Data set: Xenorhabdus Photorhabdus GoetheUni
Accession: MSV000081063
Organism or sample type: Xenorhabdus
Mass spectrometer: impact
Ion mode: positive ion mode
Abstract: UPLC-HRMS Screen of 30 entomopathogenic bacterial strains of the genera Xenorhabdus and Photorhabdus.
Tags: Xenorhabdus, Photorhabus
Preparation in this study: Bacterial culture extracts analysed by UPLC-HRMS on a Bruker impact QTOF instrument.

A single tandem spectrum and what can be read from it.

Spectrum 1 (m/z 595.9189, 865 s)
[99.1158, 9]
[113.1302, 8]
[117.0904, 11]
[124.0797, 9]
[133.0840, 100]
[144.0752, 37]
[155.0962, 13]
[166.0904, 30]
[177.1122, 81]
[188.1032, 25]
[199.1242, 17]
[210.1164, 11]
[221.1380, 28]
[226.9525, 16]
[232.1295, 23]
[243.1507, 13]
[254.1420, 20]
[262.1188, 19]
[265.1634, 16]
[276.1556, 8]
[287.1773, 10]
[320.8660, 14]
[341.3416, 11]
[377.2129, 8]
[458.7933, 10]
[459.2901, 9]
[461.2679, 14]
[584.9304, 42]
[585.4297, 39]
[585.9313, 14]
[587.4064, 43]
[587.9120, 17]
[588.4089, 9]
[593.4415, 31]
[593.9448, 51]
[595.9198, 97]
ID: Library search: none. No formula scored well. Low-mass fragments fit 113.1302 C8H17+, 99.1158 C7H15+.
